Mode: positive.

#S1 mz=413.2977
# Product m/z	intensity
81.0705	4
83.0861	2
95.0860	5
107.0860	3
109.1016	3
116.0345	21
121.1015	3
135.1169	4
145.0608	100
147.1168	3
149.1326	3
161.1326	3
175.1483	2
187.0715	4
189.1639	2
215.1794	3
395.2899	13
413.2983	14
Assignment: Small ions: 145.0608 C5H9N2O3+, 116.0345 C4H6NO3+. tR 556 s.

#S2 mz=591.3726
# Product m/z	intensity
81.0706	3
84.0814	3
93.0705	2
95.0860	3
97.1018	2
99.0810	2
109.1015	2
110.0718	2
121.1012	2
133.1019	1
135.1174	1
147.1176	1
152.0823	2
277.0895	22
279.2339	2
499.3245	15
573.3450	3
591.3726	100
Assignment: Small ions: 147.1176 C11H15+, 135.1174 C10H15+, 133.1019 C10H13+, 121.1012 C9H13+, 109.1015 C8H13+, 99.0810 C6H11O+, 97.1018 C7H13+, 95.0860 C7H11+, 93.0705 C7H9+, 84.0814 C5H10N+, 81.0706 C6H9+. tR 547 s.

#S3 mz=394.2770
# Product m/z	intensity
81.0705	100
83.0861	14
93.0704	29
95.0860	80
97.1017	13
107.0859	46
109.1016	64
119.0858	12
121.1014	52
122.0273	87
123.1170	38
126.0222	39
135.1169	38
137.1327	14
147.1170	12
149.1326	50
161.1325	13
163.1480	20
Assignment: [M+H]+ of C23H39NO2S; best candidate, uncertain: S-geranylgeranyl-cysteine, CC(C)=CCCC(C)=CCCC(C)=CCCC(C)=CCSCC(N)C(=O)O. Likely class: Prenol lipids. tR 558 s.
Structure candidates for C23H39NO2S [M+H]+, most likely first: S-geranylgeranyl-cysteine, CC(C)=CCCC(C)=CCCC(C)=CCCC(C)=CCSCC(N)C(=O)O (58%); CC(C)=CCCC(C)=CCC(C=C(C)CCC=C(C)C)SCC(N)C(=O)O (6%); CC(C)=CCCC(C)=CCCC(C)=CCCC(C)=CCNC(CS)C(=O)O (5%); CC(C)=CCCC(C)=CCCC(C)=CCCC(C)=CCOC(=O)C(N)CS (3%); none of these (28%)
Peaks: m/z 81.0705 C6H9+; m/z 83.0861 C6H11+; m/z 93.0704 C7H9+; m/z 95.0860 C7H11+; m/z 97.1017 C7H13+; m/z 107.0859 C8H11+; m/z 109.1016 C8H13+; m/z 119.0858 C9H11+; m/z 121.1014 C9H13+; m/z 122.0273 C3H8NO2S+; m/z 123.1170 C9H15+; m/z 135.1169 C10H15+; m/z 137.1327 C10H17+; m/z 147.1170 C11H15+; m/z 149.1326 C11H17+; m/z 161.1325 C12H17+; m/z 163.1480 C12H19+

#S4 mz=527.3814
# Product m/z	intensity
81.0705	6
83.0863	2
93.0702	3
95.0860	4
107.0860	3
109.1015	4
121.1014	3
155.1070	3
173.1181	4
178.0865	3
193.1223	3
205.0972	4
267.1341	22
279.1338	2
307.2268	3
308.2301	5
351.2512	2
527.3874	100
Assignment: Small ions: 173.1181 C9H17O3+, 155.1070 C9H15O2+, 121.1014 C9H13+, 109.1015 C8H13+, 107.0860 C8H11+, 95.0860 C7H11+, 93.0702 C7H9+, 83.0863 C6H11+, 81.0705 C6H9+. tR 554 s.

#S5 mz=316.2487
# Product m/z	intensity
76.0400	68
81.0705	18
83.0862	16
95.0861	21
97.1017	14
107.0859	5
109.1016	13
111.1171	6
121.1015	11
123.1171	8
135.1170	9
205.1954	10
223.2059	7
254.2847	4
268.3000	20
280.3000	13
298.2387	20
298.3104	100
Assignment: Composition C17H34NO4+; not identified further. Likely class: Carboxylic acids and derivatives. tR 549 s.
Peaks: m/z 76.0400 C2H6NO2+; m/z 81.0705 C6H9+; m/z 83.0862 C6H11+; m/z 95.0861 C7H11+; m/z 97.1017 C7H13+; m/z 107.0859 C8H11+; m/z 109.1016 C8H13+; m/z 111.1171 C8H15+; m/z 121.1015 C9H13+ (loss of C8H21NO4); m/z 123.1171 C9H15+ (loss of C8H19NO4); m/z 135.1170 C10H15+ (loss of C7H19NO4); m/z 205.1954 C15H25+ (loss of C2H9NO4); m/z 223.2059 C15H27O+ (loss of C2H7NO3); m/z 298.2387 C17H32NO3+ (loss of H2O)

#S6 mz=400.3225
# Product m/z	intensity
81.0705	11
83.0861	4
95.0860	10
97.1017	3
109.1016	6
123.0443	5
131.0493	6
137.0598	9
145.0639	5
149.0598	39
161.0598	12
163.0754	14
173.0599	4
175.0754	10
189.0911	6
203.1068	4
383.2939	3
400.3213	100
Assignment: Candidate ion formulas, none certain: C26H42NO2+ (score 0.60, explains 96%); C23H46NO2S+ (score 0.15, explains 92%). The first would be C26H41NO2 as [M+H]+. Under C26H42NO2+: assigned ions: 383.2939 C26H39O2+, 203.1068 C13H15O2+, 189.0911 C12H13O2+, 175.0754 C11H11O2+, 173.0599 C11H9O2+, 163.0754 C10H11O2+, 161.0598 C10H9O2+, 149.0598 C9H9O2+, 137.0598 C8H9O2+, 131.0493 C9H7O+, 123.0443 C7H7O2+, 109.1016 C8H13+, 97.1017 C7H13+, 95.0860 C7H11+, 83.0861 C6H11+, 81.0705 C6H9+. tR 545 s.

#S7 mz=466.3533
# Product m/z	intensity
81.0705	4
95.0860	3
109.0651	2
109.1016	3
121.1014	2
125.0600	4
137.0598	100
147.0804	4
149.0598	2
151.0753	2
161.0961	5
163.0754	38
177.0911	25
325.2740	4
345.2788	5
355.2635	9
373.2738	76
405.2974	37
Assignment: Candidate ion formulas, none certain: C27H48NO5+ (score 0.89, explains 90%). Under C27H48NO5+: fragment formulas: 373.2738 C24H37O3+, 355.2635 C24H35O2+, 345.2788 C23H37O2+, 325.2740 C20H37O3+, 177.0911 C11H13O2+, 163.0754 C10H11O2+, 161.0961 C11H13O+, 137.0598 C8H9O2+. tR 542 s.

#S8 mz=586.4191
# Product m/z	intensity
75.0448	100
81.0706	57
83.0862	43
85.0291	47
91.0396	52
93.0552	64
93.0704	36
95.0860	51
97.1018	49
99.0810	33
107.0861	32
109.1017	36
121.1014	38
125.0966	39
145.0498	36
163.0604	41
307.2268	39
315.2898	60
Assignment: Small ions: 145.0498 C6H9O4+, 125.0966 C8H13O+, 121.1014 C9H13+, 109.1017 C8H13+, 107.0861 C8H11+, 99.0810 C6H11O+, 97.1018 C7H13+, 95.0860 C7H11+, 93.0704 C7H9+, 93.0552 C3H9O3+, 91.0396 C3H7O3+, 85.0291 C4H5O2+, 83.0862 C6H11+, 81.0706 C6H9+, 75.0448 C3H7O2+. tR 552 s.

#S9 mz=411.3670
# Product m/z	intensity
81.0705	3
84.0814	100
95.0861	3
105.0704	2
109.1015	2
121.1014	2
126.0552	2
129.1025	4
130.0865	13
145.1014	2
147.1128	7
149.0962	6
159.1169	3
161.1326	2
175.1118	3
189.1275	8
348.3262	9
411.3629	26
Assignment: Small ions: 149.0962 C10H13O+, 147.1128 C6H15N2O2+, 130.0865 C6H12NO2+, 84.0814 C5H10N+. Often a marker: 84.0814 (lysine or pipecolate immonium); isomers are possible. tR 552 s.

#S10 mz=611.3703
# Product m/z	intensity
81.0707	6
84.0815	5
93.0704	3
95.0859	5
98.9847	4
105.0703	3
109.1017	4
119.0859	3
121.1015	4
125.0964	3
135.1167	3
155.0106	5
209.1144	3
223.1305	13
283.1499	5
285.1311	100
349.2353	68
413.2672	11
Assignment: Small ions: 95.0859 C7H11+, 84.0815 C5H10N+, 81.0707 C6H9+. tR 548 s.

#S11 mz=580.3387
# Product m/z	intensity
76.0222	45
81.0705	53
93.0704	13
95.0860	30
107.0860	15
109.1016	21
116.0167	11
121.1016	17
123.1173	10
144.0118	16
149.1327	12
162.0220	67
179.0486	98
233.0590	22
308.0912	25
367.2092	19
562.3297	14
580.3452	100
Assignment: C30H50N3O6S+; most likely C30H49N3O6S as [M+H]+. No structure assigned. Likely class: Carboxylic acids and derivatives. tR 549 s.
Structure candidates for C30H49N3O6S [M+H]+, most likely first: CC(C)=CCCC(C)=CCCC(C)=CCCC(C)=CCSCC(NC(=O)CCC(N)C(=O)O)C(=O)NCC(=O)O (47%); CC(C)=CCCC(C)=CCCC(C)=CCCC(C)=CCNC(CCC(=O)NC(CS)C(=O)NCC(=O)O)C(=O)O (14%); none of these (39%)
Peaks: m/z 76.0222 C2H6NS+; m/z 81.0705 C6H9+; m/z 93.0704 C7H9+; m/z 95.0860 C7H11+; m/z 107.0860 C8H11+; m/z 109.1016 C8H13+; m/z 116.0167 C4H6NOS+; m/z 121.1016 C9H13+; m/z 123.1173 C9H15+; m/z 144.0118 C5H6NO2S+; m/z 149.1327 C11H17+; m/z 162.0220 C5H8NO3S+; m/z 367.2092 C18H29N3O5+•; m/z 562.3297 C30H48N3O5S+ (loss of H2O); m/z 580.3452 C30H50N3O6S+ precursor

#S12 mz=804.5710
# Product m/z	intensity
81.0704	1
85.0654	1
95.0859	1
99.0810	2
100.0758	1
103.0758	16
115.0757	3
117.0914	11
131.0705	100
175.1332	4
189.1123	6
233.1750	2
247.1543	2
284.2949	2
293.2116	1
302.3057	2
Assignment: C39H82NO15+; most likely C39H78O15 as [M+NH4]+. No structure assigned. tR 542 s.
Structure candidates for C39H78O15 [M+NH4]+, most likely first: CC(O)COC(C)COC(C)COC(C)COC(C)COC(C)COC(C)COC(C)COC(C)COC(C)COC(C)COC(C)COC(C)C(=O)O (in silico) (7%); CC(O)COC(C)COC(C)COC(C)COC(C)COC(C)COC(C)COC(C)COC(C)COC(C)COC(C)COC(C)COCCC(=O)O (6%); none of these (87%)
Peaks: m/z 103.0758 C5H11O2+; m/z 117.0914 C6H13O2+; m/z 131.0705 C6H11O3+; m/z 175.1332 C9H19O3+; m/z 189.1123 C9H17O4+

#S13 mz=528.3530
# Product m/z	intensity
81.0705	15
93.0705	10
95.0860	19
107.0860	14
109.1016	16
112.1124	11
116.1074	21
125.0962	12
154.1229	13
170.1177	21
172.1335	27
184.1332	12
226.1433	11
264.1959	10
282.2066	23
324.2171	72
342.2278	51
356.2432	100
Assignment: Candidate ion formulas, none certain: C28H50NO8+ (score 0.78, explains 100%). Under C28H50NO8+: assigned ions: 356.2432 C19H34NO5+, 342.2278 C18H32NO5+, 324.2171 C18H30NO4+, 282.2066 C16H28NO3+, 264.1959 C16H26NO2+, 226.1433 C12H20NO3+, 184.1332 C10H18NO2+, 172.1335 C9H18NO2+, 170.1177 C9H16NO2+, 154.1229 C9H16NO+, 125.0962 C8H13O+, 116.1074 C6H14NO+, 112.1124 C7H14N+, 109.1016 C8H13+, 107.0860 C8H11+, 95.0860 C7H11+, 93.0705 C7H9+, 81.0705 C6H9+. tR 549 s.

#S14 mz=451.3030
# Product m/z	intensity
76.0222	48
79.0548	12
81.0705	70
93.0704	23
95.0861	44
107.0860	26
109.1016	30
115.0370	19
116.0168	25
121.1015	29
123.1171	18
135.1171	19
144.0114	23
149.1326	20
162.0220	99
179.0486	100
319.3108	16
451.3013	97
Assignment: Small ions: 149.1326 C11H17+, 135.1171 C10H15+, 123.1171 C9H15+, 121.1015 C9H13+, 109.1016 C8H13+, 107.0860 C8H11+, 95.0861 C7H11+, 93.0704 C7H9+, 81.0705 C6H9+, 79.0548 C6H7+. tR 550 s.

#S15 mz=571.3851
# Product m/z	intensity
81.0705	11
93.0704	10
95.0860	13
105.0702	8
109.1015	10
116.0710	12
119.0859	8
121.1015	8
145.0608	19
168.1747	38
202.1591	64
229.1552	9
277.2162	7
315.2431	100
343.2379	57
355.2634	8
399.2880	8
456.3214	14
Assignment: Tentative composition C32H51N4O5+. tR 541 s.
Peaks: m/z 81.0705 C6H9+; m/z 93.0704 C7H9+; m/z 95.0860 C7H11+; m/z 105.0702 C8H9+; m/z 109.1015 C8H13+; m/z 116.0710 C5H10NO2+; m/z 119.0859 C9H11+; m/z 121.1015 C9H13+; m/z 145.0608 C5H9N2O3+; m/z 168.1747 C11H22N+; m/z 202.1591 C14H20N+; m/z 229.1552 C11H21N2O3+; m/z 277.2162 C18H29O2+; m/z 315.2431 C20H31N2O+; m/z 343.2379 C21H31N2O2+; m/z 355.2634 C24H35O2+; m/z 456.3214 C27H42N3O3+ (loss of C5H9NO2)

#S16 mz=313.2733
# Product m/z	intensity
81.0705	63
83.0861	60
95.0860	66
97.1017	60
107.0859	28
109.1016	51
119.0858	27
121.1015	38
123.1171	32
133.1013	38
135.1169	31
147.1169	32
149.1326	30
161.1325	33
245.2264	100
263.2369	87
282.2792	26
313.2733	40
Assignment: Likely the lipid FA 18:1;O methyl ester (C19H36O3, [M+H]+). tR 550 s.
Peaks: m/z 81.0705 C6H9+; m/z 83.0861 C6H11+; m/z 95.0860 C7H11+; m/z 97.1017 C7H13+; m/z 107.0859 C8H11+; m/z 109.1016 C8H13+; m/z 119.0858 C9H11+ (loss of C10H26O3); m/z 121.1015 C9H13+ (loss of C10H24O3); m/z 123.1171 C9H15+ (loss of C10H22O3); m/z 133.1013 C10H13+ (loss of C9H24O3); m/z 135.1169 C10H15+ (loss of C9H22O3); m/z 147.1169 C11H15+ (loss of C8H22O3); m/z 149.1326 C11H17+ (loss of C8H20O3); m/z 161.1325 C12H17+ (loss of C7H20O3); m/z 245.2264 C18H29+ (loss of CH8O3); m/z 263.2369 C18H31O+ (loss of CH6O2); m/z 313.2733 C19H37O3+ precursor

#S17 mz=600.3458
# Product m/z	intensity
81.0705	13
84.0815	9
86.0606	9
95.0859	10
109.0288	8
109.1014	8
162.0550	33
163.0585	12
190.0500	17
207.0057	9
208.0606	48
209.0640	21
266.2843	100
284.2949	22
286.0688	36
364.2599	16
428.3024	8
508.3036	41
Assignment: Small ions: 109.1014 C8H13+, 109.0288 C6H5O2+, 95.0859 C7H11+, 86.0606 C4H8NO+, 84.0815 C5H10N+, 81.0705 C6H9+. tR 555 s.

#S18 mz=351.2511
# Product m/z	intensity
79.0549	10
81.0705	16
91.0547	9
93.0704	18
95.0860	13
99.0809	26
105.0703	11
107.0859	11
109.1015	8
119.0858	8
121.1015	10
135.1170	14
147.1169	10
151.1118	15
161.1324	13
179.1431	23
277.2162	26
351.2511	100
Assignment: Small ions: 161.1324 C12H17+, 151.1118 C10H15O+, 147.1169 C11H15+, 135.1170 C10H15+, 121.1015 C9H13+, 119.0858 C9H11+, 109.1015 C8H13+, 107.0859 C8H11+, 105.0703 C8H9+, 99.0809 C6H11O+, 95.0860 C7H11+, 93.0704 C7H9+, 91.0547 C7H7+, 81.0705 C6H9+, 79.0549 C6H7+. Often a marker: 91.0547 (benzyl or tropylium); isomers are possible. Candidate ion formulas, none certain: C19H36NaO4+ (score 0.23, explains 100%). tR 541 s.

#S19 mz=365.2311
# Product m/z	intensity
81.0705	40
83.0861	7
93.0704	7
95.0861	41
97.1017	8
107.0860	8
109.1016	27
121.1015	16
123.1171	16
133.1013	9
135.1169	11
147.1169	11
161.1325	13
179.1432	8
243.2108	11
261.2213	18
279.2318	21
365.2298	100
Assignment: Mass differences fit C3H2O3 to 279.2318. Candidate ion formulas, none certain: C21H33O5+ (score 0.51, explains 100%). Under C21H33O5+: main product ions: 279.2318 C18H31O2+, 261.2213 C18H29O+, 243.2108 C18H27+, 179.1432 C12H19O+, 161.1325 C12H17+, 147.1169 C11H15+, 135.1169 C10H15+, 133.1013 C10H13+, 123.1171 C9H15+, 121.1015 C9H13+, 109.1016 C8H13+, 107.0860 C8H11+, 97.1017 C7H13+, 95.0861 C7H11+, 93.0704 C7H9+, 83.0861 C6H11+, 81.0705 C6H9+. tR 547 s.

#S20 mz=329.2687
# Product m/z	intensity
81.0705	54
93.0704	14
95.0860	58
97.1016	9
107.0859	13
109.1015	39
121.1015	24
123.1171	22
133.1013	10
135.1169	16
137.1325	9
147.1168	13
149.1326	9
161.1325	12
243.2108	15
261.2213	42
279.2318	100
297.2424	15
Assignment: Tentatively the lipid FA 18:1;O2 methyl ester (C19H36O4, [M+H]+). tR 553 s.
Peaks: m/z 81.0705 C6H9+; m/z 93.0704 C7H9+; m/z 95.0860 C7H11+; m/z 97.1016 C7H13+; m/z 107.0859 C8H11+; m/z 109.1015 C8H13+; m/z 121.1015 C9H13+; m/z 123.1171 C9H15+; m/z 133.1013 C10H13+ (loss of C9H24O4); m/z 135.1169 C10H15+ (loss of C9H22O4); m/z 137.1325 C10H17+ (loss of C9H20O4); m/z 147.1168 C11H15+ (loss of C8H22O4); m/z 149.1326 C11H17+ (loss of C8H20O4); m/z 161.1325 C12H17+ (loss of C7H20O4); m/z 243.2108 C18H27+ (loss of CH10O4); m/z 261.2213 C18H29O+ (loss of CH8O3); m/z 279.2318 C18H31O2+ (loss of CH6O2); m/z 297.2424 C18H33O3+ (loss of CH4O)

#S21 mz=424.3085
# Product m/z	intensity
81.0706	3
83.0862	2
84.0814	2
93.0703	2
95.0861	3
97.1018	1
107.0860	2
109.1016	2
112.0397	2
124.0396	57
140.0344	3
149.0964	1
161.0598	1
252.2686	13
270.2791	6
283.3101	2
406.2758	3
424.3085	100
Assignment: Small ions: 124.0396 C6H6NO2+, 95.0861 C7H11+, 81.0706 C6H9+. Candidate ion formulas, none certain: C21H46NO5S+ (score 0.12, explains 97%). tR 544 s.

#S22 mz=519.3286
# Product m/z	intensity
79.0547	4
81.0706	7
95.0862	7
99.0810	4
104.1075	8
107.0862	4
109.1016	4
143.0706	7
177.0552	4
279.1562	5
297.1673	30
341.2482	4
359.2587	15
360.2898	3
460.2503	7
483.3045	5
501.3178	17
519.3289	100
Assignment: Mass differences fit H2O to 501.3178. Candidate ion formulas, none certain: C25H47N2O9+ (score 0.50, explains 91%). The first would be C25H46N2O9 as [M+H]+. Under C25H47N2O9+: fragment formulas: 501.3178 C25H45N2O8+, 360.2898 C23H38NO2+, 359.2587 C23H35O3+, 341.2482 C23H33O2+, 297.1673 C11H25N2O7+, 279.1562 C11H23N2O6+, 177.0552 C10H9O3+, 143.0706 C7H11O3+, 109.1016 C8H13+, 107.0862 C8H11+, 104.1075 C5H14NO+, 99.0810 C6H11O+, 95.0862 C7H11+, 81.0706 C6H9+, 79.0547 C6H7+. tR 552 s.

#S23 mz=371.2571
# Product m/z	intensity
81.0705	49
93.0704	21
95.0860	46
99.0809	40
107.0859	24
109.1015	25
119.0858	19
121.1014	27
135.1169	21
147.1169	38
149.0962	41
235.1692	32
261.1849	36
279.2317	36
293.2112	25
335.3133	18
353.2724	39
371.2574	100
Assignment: [M+H]+ of C24H34O3, probably 3-oxochola-4,6-dien-24-oate, CC(CCC(=O)O)C1CCC2C3C=CC4=CC(=O)CCC4(C)C3CCC12C. Likely class: Steroids and steroid derivatives. A better scan would help confirm this. tR 555 s.
Structure candidates for C24H34O3 [M+H]+, most likely first: 3-oxochola-4,6-dien-24-oate, CC(CCC(=O)O)C1CCC2C3C=CC4=CC(=O)CCC4(C)C3CCC12C (76%); none of these (24%)
Peaks: m/z 81.0705 C6H9+; m/z 93.0704 C7H9+; m/z 95.0860 C7H11+; m/z 99.0809 C6H11O+; m/z 107.0859 C8H11+; m/z 109.1015 C8H13+; m/z 119.0858 C9H11+; m/z 121.1014 C9H13+; m/z 135.1169 C10H15+; m/z 147.1169 C11H15+; m/z 149.0962 C10H13O+; m/z 235.1692 C15H23O2+ (loss of C9H12O); m/z 261.1849 C17H25O2+ (loss of C7H10O); m/z 279.2317 C18H31O2+ (loss of C6H4O); m/z 293.2112 C18H29O3+ (loss of C6H6); m/z 371.2574 C24H35O3+ precursor

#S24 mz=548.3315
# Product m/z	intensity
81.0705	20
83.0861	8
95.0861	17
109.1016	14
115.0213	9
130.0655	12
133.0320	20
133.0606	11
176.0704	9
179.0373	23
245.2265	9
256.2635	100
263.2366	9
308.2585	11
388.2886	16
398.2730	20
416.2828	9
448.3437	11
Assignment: Small ions: 130.0655 C9H8N+, 109.1016 C8H13+, 95.0861 C7H11+, 83.0861 C6H11+, 81.0705 C6H9+. tR 557 s.

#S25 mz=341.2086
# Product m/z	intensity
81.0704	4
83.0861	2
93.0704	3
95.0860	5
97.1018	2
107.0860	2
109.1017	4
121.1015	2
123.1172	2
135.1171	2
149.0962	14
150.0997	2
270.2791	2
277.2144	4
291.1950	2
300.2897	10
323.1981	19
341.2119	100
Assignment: Mass differences fit H2O to 323.1981. Small ions: 149.0962 C10H13O+, 135.1171 C10H15+, 123.1172 C9H15+, 121.1015 C9H13+, 109.1017 C8H13+, 107.0860 C8H11+, 97.1018 C7H13+, 95.0860 C7H11+, 93.0704 C7H9+, 83.0861 C6H11+, 81.0704 C6H9+. tR 557 s.

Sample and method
Acquired on: Q Exactive
Preparation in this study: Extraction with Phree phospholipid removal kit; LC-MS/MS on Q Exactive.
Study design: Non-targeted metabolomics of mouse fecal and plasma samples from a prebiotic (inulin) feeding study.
Run type: pooled QC
Data set: Plasma and Fecal Samples
Repository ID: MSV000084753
